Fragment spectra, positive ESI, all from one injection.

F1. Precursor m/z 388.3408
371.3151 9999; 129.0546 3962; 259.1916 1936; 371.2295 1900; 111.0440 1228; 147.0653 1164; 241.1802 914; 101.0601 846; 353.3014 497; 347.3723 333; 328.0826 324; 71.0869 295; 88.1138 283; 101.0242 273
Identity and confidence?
[M+NH4]+ of C22H42O4, probably Di(2-ethylhexyl) adipate, CCCCC(CC)COC(=O)CCCCC(=O)OCC(CC)CCCC. Likely class: Fatty Acyls. (p = 0.83). RT = 5.4 min.
Peak assignments: m/z 101.0601 C5H9O2+; m/z 111.0440 C6H7O2+; m/z 129.0546 C6H9O3+; m/z 147.0653 C6H11O4+; m/z 259.1916 C14H27O4+ from *OC(=O)CCCCC(=O)OCC(CC)CCCC; m/z 371.3151 C22H43O4+
Chance of each structure for C22H42O4 [M+NH4]+: Di(2-ethylhexyl) adipate, CCCCC(CC)COC(=O)CCCCC(=O)OCC(CC)CCCC (0.83); Dioctyl adipate, CCCCCCCCOC(=O)CCCCC(=O)OCCCCCCCC (0.07); none of these (0.10)

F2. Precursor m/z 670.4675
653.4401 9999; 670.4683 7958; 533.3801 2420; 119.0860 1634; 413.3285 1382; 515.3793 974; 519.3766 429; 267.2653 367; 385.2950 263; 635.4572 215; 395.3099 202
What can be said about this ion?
Likely formula C40H60O7 ([M+NH4]+, ion C40H64NO7+). (p = 0.79). RT = 5.4 min.
Peak assignments: m/z 119.0860 C9H11+; m/z 533.3801 C32H53O6+; m/z 653.4401 C40H61O7+; m/z 670.4683 C40H64NO7+ (precursor)
Chance of each structure for C40H60O7 [M+NH4]+: CCCCCCCCCCCCCCCCCC(=O)OCC(O)C1OC(c2ccc(C)cc2)OC2COC(c3ccc(C)cc3)OC21 (0.30); CCCCCCCCCCCCCCCCCC(=O)OCC(O)C1OC(c2ccc(C)c(C)c2)OC2COC(c3ccccc3)OC21 (in silico) (0.03); CCCCCCCCCCCCCCCC(=O)OCC(O)C1OC(c2ccc(CC)cc2)OC2COC(c3ccc(CC)cc3)OC21 (in silico) (0.03); none of these (0.64)

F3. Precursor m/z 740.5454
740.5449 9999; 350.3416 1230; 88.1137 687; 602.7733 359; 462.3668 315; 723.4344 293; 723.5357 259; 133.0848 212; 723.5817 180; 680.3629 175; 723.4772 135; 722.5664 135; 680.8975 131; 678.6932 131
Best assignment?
Composition C38H79NO10P+; not identified further. This scan alone may not settle the call. RT = 5.4 min

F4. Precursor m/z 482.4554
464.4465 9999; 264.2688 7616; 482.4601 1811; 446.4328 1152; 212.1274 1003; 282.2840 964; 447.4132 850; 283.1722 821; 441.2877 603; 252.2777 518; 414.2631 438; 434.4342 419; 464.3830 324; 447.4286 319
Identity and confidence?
A weak lead: Cer 30:1;O2, C30H59NO3, [M+H]+. (p = 0.62). RT = 5.5 min.
Peak assignments: m/z 264.2688 C18H34N+; m/z 434.4342 C29H56NO+; m/z 446.4328 C30H56NO+; m/z 464.4465 C30H58NO2+; m/z 482.4601 C30H60NO3+ (precursor)

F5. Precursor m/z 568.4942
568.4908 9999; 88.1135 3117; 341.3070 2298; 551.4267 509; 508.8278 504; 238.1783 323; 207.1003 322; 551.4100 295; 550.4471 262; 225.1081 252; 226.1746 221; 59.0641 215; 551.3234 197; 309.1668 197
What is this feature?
Best ion formula, uncertain: C34H66NO5+. RT = 5.5 min

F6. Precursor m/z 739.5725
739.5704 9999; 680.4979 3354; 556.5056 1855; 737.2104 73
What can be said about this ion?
Likely formula C40H81N2O6P ([M+Na]+, ion C40H81N2NaO6P+). Likely class: Sphingolipids. (p = 0.89). RT = 6.1 min.
Peak assignments: m/z 680.4979 C37H72NNaO6P+; m/z 739.5704 C40H81N2NaO6P+ (precursor)

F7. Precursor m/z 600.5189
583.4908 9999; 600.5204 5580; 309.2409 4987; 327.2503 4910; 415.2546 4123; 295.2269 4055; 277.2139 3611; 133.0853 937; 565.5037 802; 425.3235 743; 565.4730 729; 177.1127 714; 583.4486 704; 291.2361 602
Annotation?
Best ion formula, uncertain: C35H70NO6+. (p = 0.70). RT = 6.2 min.
Peak assignments: m/z 295.2269 C18H31O3+; m/z 309.2409 C19H33O3+; m/z 583.4908 C35H67O6+; m/z 600.5204 C35H70NO6+ (precursor)

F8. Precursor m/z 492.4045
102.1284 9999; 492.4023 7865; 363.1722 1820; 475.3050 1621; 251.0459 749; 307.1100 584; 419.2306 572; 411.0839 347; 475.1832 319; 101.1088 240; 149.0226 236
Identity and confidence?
Best ion formula, uncertain: C30H54NO4+. This scan alone may not settle the call. (p = 0.80). RT = 6.3 min

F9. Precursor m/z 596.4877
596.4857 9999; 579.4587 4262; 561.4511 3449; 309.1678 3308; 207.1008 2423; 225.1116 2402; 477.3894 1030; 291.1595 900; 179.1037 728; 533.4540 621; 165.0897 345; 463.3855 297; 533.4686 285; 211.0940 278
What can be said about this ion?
Best ion formula, uncertain: C35H66NO6+. (p = 0.66). RT = 6.4 min.
Peak assignments: m/z 207.1008 C12H15O3+; m/z 225.1116 C12H17O4+; m/z 291.1595 C17H23O4+; m/z 309.1678 C17H25O5+; m/z 533.4540 C34H61O4+; m/z 561.4511 C35H61O5+; m/z 579.4587 C35H63O6+; m/z 596.4857 C35H66NO6+ (precursor)

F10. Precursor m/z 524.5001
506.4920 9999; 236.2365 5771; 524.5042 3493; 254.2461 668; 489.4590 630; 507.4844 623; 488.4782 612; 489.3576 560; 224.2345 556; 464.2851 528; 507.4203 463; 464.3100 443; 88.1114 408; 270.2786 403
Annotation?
Losses from the precursor: H2O to 506.4920. Candidate ion formulas, none certain: C33H66NO3+, score 0.84. Top candidate: [M+H]+ of C33H65NO3. Under C33H66NO3+: fragments: 506.4920 C33H64NO2+, 270.2786 C17H36NO+, 254.2461 C16H32NO+, 236.2365 C16H30N+, 88.1114 C5H14N+. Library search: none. RT = 6.6 min

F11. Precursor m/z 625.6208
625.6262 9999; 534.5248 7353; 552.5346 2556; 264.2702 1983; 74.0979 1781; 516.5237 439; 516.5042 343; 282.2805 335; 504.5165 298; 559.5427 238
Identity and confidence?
Candidate ion formulas, none certain: C39H81N2O3+, score 0.09. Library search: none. RT = 7.1 min

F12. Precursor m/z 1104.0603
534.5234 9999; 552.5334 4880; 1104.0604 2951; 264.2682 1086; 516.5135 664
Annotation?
Best ion formula, uncertain: C70H139N2O6+. Some main peaks are unassigned, so the spectrum may be mixed. RT = 7.1 min

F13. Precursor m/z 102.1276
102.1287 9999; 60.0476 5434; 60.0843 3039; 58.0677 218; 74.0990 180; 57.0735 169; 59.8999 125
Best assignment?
Best ion formula, uncertain: C6H16N+. RT = 7.6 min

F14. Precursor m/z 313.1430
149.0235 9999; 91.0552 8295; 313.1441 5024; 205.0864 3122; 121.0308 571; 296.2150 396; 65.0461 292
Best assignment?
[M+H]+ of C19H20O4; probably Benzyl butyl phthalate, CCCCOC(=O)c1ccccc1C(=O)OCc1ccccc1 or a near isomer. Likely class: Benzene and substituted derivatives. (p = 0.81). RT = 7.6 min.
Peak assignments: m/z 91.0552 C7H7+; m/z 149.0235 C8H5O3+; m/z 205.0864 C12H13O3+; m/z 313.1441 C19H21O4+ (precursor)
Chance of each structure for C19H20O4 [M+H]+: Benzyl butyl phthalate, CCCCOC(=O)c1ccccc1C(=O)OCc1ccccc1 (0.45); none of these (0.55)

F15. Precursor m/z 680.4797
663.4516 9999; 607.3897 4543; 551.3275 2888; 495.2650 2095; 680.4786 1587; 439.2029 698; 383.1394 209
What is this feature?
Tentatively Tris(2,4-di-tert-butylphenyl)phosphate, CC(C)(C)c1ccc(OP(=O)(Oc2ccc(C(C)(C)C)cc2C(C)(C)C)Oc2ccc(C(C)(C)C)cc2C(C)(C)C)c(C(C)(C)C)c1 (C42H63O4P, [M+NH4]+). Likely class: Organic phosphoric acids and derivatives. (p = 0.50). RT = 7.6 min.
Peak assignments: m/z 439.2029 C26H32O4P+; m/z 495.2650 C30H40O4P+; m/z 551.3275 C34H48O4P+; m/z 607.3897 C38H56O4P+; m/z 663.4516 C42H64O4P+; m/z 680.4786 C42H67NO4P+ (precursor)
Chance of each structure for C42H63O4P [M+NH4]+: Tris(2,4-di-tert-butylphenyl)phosphate, CC(C)(C)c1ccc(OP(=O)(Oc2ccc(C(C)(C)C)cc2C(C)(C)C)Oc2ccc(C(C)(C)C)cc2C(C)(C)C)c(C(C)(C)C)c1 (0.50); tris(3,5-ditert-butylphenyl) phosphate, CC(C)(C)c1cc(OP(=O)(Oc2cc(C(C)(C)C)cc(C(C)(C)C)c2)Oc2cc(C(C)(C)C)cc(C(C)(C)C)c2)cc(C(C)(C)C)c1 (0.04); none of these (0.46)

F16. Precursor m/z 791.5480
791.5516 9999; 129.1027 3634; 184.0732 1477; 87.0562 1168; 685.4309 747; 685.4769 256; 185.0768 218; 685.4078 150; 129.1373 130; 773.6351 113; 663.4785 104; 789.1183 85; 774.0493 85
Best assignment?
Low-mass fragments fit 129.1027 C6H13N2O+, 87.0562 C3H7N2O+. No formula scored well. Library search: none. RT = 7.6 min

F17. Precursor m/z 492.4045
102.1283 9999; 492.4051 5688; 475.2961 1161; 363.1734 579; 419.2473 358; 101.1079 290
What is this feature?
Low-mass fragments fit 102.1283 C6H16N+. Candidate ion formulas, none certain: C30H54NO4+, score 0.34. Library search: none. RT = 7.8 min

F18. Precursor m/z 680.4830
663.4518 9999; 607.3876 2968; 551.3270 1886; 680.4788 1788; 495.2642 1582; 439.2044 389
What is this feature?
Tentatively Tris(2,4-di-tert-butylphenyl)phosphate, CC(C)(C)c1ccc(OP(=O)(Oc2ccc(C(C)(C)C)cc2C(C)(C)C)Oc2ccc(C(C)(C)C)cc2C(C)(C)C)c(C(C)(C)C)c1 (C42H63O4P, [M+NH4]+). Likely class: Organic phosphoric acids and derivatives. (p = 0.50). RT = 8.1 min.
Peak assignments: m/z 495.2642 C30H40O4P+; m/z 551.3270 C34H48O4P+; m/z 607.3876 C38H56O4P+; m/z 663.4518 C42H64O4P+; m/z 680.4788 C42H67NO4P+ (precursor)
Chance of each structure for C42H63O4P [M+NH4]+: Tris(2,4-di-tert-butylphenyl)phosphate, CC(C)(C)c1ccc(OP(=O)(Oc2ccc(C(C)(C)C)cc2C(C)(C)C)Oc2ccc(C(C)(C)C)cc2C(C)(C)C)c(C(C)(C)C)c1 (0.50); tris(3,5-ditert-butylphenyl) phosphate, CC(C)(C)c1cc(OP(=O)(Oc2cc(C(C)(C)C)cc(C(C)(C)C)c2)Oc2cc(C(C)(C)C)cc(C(C)(C)C)c2)cc(C(C)(C)C)c1 (0.04); none of these (0.46)

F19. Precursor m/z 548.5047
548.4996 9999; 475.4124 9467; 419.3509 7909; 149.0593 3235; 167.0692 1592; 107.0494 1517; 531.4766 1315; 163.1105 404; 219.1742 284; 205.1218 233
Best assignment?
[M+NH4]+ of C35H62O3; probably Irganox 1076, CCCCCCCCCCCCCCCCCCOC(=O)CCc1cc(C(C)(C)C)c(O)c(C(C)(C)C)c1 or a near isomer. Likely class: Fatty Acyls. (p = 0.77). RT = 8.2 min.
Peak assignments: m/z 107.0494 C7H7O+; m/z 149.0593 C9H9O2+; m/z 167.0692 C9H11O3+; m/z 419.3509 C27H47O3+; m/z 475.4124 C31H55O3+; m/z 531.4766 C35H63O3+; m/z 548.4996 C35H66NO3+ (precursor)
Chance of each structure for C35H62O3 [M+NH4]+: Irganox 1076, CCCCCCCCCCCCCCCCCCOC(=O)CCc1cc(C(C)(C)C)c(O)c(C(C)(C)C)c1 (0.77); octadecyl 3-(2,3-ditert-butyl-4-hydroxyphenyl)propanoate, CCCCCCCCCCCCCCCCCCOC(=O)CCc1ccc(O)c(C(C)(C)C)c1C(C)(C)C (0.03); none of these (0.20)

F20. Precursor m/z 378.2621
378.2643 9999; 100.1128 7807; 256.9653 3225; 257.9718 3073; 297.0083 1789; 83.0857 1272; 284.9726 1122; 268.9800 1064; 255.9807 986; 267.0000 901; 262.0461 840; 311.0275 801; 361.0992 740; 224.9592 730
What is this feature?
Best ion formula, uncertain: C22H36NO4+. This scan alone may not settle the call. RT = 8.9 min

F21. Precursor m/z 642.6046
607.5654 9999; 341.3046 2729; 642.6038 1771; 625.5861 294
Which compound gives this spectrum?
Best ion formula, uncertain: C39H80NO5+. RT = 8.9 min.
Peak assignments: m/z 341.3046 C21H41O3+; m/z 607.5654 C39H75O4+; m/z 642.6038 C39H80NO5+ (precursor)

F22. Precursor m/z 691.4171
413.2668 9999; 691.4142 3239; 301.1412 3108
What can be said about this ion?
Best ion formula, uncertain: C40H60NaO8+. This scan alone may not settle the call. (p = 0.83). RT = 9.2 min.
Peak assignments: m/z 301.1412 C16H22NaO4+; m/z 691.4142 C40H60NaO8+ (precursor)

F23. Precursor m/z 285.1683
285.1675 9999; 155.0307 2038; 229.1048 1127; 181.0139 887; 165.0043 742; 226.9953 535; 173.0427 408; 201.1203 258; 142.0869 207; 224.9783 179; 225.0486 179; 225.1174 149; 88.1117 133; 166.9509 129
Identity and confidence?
Losses from the precursor: C4H8 to 229.1048. Low-mass fragments fit 88.1117 C5H14N+. No formula scored well. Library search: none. RT = 10.1 min

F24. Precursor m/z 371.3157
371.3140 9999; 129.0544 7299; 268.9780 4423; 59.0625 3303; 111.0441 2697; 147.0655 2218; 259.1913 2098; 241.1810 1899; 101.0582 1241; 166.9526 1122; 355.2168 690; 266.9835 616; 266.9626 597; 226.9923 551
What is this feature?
Likely formula C22H42O4 ([M+H]+, ion C22H43O4+). Likely class: Fatty Acyls. This scan alone may not settle the call. (p = 0.75). RT = 10.3 min.
Peak assignments: m/z 111.0441 C6H7O2+; m/z 129.0544 C6H9O3+; m/z 147.0655 C6H11O4+; m/z 241.1810 C14H25O3+; m/z 259.1913 C14H27O4+; m/z 371.3140 C22H43O4+ (precursor)
Chance of each structure for C22H42O4 [M+H]+: Di(2-ethylhexyl) adipate, CCCCC(CC)COC(=O)CCCCC(=O)OCC(CC)CCCC (0.30); Dioctyl adipate, CCCCCCCCOC(=O)CCCCC(=O)OCCCCCCCC (0.09); none of these (0.61)

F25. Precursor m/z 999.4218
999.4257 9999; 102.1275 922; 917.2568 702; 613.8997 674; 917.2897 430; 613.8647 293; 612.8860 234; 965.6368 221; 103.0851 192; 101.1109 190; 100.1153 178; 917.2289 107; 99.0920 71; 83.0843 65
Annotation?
Low-mass fragments fit 102.1275 C6H16N+, 99.0920 C5H11N2+. No formula scored well. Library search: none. RT = 10.5 min

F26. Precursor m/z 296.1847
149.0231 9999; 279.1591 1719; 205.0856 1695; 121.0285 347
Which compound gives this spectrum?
[M+NH4]+ of C16H22O4; probably Dibutyl phthalate, CCCCOC(=O)c1ccccc1C(=O)OCCCC or a near isomer. Likely class: Benzene and substituted derivatives. (p = 0.90). RT = 10.6 min.
Peak assignments: m/z 149.0231 C8H5O3+; m/z 279.1591 C16H23O4+
Chance of each structure for C16H22O4 [M+NH4]+: Dibutyl phthalate, CCCCOC(=O)c1ccccc1C(=O)OCCCC (0.45); Diisobutyl phthalate, CC(C)COC(=O)c1ccccc1C(=O)OCC(C)C (0.03); none of these (0.52)

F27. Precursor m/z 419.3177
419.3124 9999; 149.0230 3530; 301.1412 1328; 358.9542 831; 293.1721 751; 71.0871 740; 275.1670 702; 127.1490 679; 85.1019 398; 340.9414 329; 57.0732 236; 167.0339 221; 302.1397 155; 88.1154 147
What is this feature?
Low-mass fragments fit 127.1490 C9H19+, 85.1019 C6H13+. No formula scored well. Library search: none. RT = 11.4 min

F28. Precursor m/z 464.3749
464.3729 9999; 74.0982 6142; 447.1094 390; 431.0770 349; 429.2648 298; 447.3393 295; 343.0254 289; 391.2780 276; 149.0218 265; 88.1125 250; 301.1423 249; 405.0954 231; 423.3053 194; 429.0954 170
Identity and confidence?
Best ion formula, uncertain: C28H50NO4+. This scan alone may not settle the call. RT = 11.5 min

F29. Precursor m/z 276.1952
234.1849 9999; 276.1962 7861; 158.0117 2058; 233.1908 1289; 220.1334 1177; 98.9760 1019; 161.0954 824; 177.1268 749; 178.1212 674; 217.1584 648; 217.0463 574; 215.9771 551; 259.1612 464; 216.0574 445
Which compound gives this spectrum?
Best ion formula, uncertain: C17H26NO2+. (p = 0.67). RT = 11.8 min.
Peak assignments: m/z 161.0954 C11H13O+; m/z 177.1268 C12H17O+; m/z 217.1584 C15H21O+; m/z 220.1334 C13H18NO2+; m/z 233.1908 C16H25O+; m/z 234.1849 C15H24NO+; m/z 276.1962 C17H26NO2+ (precursor)

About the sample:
This injection: material: lipid standards; run type: standard; method: QTOF positive mode
Study: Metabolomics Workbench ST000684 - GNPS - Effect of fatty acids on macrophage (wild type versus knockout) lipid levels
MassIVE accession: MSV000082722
